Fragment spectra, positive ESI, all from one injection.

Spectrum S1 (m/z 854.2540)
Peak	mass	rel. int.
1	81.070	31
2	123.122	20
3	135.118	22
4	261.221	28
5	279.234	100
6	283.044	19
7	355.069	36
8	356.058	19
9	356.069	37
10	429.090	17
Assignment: Unknown. tR 391 s.

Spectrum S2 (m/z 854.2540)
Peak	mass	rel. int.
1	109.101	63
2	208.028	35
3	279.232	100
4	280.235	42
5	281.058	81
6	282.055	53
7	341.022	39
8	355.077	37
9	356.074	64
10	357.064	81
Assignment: Not annotated. tR 391 s.

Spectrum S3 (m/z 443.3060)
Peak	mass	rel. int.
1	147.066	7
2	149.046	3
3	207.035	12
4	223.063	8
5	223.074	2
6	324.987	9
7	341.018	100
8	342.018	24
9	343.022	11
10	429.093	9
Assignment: Likely siloxane background ion. Estimated probability 0.95. tR 392 s.

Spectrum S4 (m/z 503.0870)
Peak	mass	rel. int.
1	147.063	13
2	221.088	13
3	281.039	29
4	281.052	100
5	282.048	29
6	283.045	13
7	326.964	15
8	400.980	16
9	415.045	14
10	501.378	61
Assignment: Likely siloxane background ion. Estimated probability 0.95. tR 392 s.

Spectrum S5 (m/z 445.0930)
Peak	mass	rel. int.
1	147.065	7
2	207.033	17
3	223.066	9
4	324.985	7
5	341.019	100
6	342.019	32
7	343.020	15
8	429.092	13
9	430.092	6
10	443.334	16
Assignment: Likely siloxane background ion. Estimated probability 0.95. tR 392 s.

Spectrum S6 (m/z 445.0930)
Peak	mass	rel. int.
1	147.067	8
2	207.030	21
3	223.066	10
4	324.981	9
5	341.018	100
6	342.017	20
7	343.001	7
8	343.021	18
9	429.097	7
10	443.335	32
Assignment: Likely siloxane background ion. Estimated probability 0.95. tR 393 s.

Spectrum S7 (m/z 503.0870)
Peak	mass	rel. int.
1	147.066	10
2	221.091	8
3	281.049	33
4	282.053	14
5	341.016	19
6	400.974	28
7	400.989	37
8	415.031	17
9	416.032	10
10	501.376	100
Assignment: Likely siloxane background ion. A better scan would help confirm this. Estimated probability 0.93. tR 394 s.

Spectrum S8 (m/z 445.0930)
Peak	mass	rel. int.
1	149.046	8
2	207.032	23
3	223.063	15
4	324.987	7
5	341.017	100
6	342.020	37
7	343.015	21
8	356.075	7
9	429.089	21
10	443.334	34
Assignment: Likely siloxane background ion. Estimated probability 0.95. tR 394 s.

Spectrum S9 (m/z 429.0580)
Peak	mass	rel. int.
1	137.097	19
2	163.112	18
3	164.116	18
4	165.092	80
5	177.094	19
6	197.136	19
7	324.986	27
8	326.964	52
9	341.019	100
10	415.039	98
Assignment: No annotation. tR 394 s.

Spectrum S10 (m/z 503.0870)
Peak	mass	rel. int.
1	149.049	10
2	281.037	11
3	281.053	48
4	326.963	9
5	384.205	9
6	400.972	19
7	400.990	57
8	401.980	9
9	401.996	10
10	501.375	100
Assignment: Likely siloxane background ion. A better scan would help confirm this. Estimated probability 0.93. tR 394 s.

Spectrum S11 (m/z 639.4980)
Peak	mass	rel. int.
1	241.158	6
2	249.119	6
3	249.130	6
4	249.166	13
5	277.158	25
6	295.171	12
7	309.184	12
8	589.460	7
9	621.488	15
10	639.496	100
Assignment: Best ion formula, uncertain: C39H68NaO5+. Another ion of the same compound would help confirm this. Estimated probability 0.73. tR 395 s.
Peaks:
  639.496 = C39H68NaO5+ (precursor)
  621.488 = C39H66NaO4+ (H2O lost)
  295.171 = C20H23O2+
  277.158 = C20H21O+
  241.158 = C17H21O+

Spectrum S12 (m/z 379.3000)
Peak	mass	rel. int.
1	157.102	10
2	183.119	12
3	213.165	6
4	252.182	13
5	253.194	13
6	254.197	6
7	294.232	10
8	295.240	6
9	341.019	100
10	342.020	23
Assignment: Likely siloxane background ion. Estimated probability 0.95. tR 395 s.

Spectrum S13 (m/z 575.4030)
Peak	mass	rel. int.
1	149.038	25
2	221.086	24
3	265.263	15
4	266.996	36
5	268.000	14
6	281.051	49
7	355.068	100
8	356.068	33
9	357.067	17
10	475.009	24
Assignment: Not annotated. tR 396 s.

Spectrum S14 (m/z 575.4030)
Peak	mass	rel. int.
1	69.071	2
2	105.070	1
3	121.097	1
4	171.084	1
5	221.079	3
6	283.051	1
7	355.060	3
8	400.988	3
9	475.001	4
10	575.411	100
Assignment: Likely siloxane background ion. A better scan would help confirm this. Estimated probability 0.93. tR 396 s.

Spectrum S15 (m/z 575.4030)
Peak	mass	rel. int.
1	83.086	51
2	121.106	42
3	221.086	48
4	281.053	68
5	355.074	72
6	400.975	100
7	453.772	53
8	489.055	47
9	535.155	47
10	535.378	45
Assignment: Not annotated. tR 397 s.

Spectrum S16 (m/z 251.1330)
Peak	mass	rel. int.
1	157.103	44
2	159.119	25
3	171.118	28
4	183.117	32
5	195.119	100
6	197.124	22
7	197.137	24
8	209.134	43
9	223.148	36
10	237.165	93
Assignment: Not annotated. tR 398 s.

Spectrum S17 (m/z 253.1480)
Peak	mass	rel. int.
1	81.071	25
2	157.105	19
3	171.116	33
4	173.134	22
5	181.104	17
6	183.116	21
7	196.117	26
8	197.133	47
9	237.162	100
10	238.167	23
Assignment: Unassigned. tR 398 s.

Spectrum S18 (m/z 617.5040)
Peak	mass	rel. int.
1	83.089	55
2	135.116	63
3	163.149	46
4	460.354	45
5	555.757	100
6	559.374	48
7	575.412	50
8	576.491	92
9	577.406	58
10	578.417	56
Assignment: No annotation. tR 398 s.

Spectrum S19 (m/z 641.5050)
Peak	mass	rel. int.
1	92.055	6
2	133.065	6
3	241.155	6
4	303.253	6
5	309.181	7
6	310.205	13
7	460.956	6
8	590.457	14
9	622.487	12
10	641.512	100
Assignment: Not annotated. tR 399 s.

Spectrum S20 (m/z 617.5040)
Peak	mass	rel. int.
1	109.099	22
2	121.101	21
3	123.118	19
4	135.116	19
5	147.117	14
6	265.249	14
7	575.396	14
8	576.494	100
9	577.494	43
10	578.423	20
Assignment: No confident match or formula. tR 400 s.

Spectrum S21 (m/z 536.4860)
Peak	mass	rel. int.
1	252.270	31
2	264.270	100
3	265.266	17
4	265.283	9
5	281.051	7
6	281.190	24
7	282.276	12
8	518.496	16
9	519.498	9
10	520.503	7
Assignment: Ranked ion formulas (unconfirmed): C37H62NO+, score 0.14. tR 401 s.

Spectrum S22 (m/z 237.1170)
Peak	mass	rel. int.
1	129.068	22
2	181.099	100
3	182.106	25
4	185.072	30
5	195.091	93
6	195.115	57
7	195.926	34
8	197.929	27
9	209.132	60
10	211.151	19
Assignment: Unknown. tR 401 s.

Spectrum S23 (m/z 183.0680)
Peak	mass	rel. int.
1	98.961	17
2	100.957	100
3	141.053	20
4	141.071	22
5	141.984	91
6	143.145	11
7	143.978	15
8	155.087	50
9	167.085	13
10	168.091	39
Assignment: Unassigned. tR 401 s.

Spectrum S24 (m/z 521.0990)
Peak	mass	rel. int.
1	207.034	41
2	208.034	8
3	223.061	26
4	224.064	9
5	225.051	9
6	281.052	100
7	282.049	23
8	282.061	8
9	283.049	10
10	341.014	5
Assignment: Likely siloxane background ion. Estimated probability 0.95. tR 407 s.

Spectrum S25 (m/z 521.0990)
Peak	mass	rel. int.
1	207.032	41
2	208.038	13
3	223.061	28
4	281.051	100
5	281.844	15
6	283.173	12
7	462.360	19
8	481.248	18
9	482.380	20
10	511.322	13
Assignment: Likely siloxane background ion. A better scan would help confirm this. Estimated probability 0.93. tR 408 s.

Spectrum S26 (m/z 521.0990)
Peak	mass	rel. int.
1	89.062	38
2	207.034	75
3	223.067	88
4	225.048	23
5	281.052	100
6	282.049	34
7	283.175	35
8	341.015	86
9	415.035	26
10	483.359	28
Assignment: Likely siloxane background ion. A better scan would help confirm this. Estimated probability 0.93. tR 409 s.

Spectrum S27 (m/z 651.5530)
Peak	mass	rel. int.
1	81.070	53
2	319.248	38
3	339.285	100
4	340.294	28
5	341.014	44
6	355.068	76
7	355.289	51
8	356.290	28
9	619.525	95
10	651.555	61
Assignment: Precursor loses CH4O to 619.525. tR 409 s.

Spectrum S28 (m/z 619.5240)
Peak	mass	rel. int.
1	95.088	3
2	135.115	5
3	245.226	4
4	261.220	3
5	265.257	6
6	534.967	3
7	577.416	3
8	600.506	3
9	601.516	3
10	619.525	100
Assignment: No confident match or formula. tR 409 s.

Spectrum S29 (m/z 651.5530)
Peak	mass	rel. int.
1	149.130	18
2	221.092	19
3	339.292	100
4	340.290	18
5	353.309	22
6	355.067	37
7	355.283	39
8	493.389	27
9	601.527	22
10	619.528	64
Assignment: Precursor loses CH4O to 619.528. tR 410 s.

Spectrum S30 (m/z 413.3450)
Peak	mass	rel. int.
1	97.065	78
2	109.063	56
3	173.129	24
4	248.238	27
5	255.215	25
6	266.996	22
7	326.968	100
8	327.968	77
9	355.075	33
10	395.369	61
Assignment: No annotation. tR 411 s.

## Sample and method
Instrument: Xevo TQ MS
Study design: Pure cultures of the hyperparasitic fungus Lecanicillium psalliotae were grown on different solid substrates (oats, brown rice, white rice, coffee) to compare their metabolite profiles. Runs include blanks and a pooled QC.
Run details: run type: blank
Data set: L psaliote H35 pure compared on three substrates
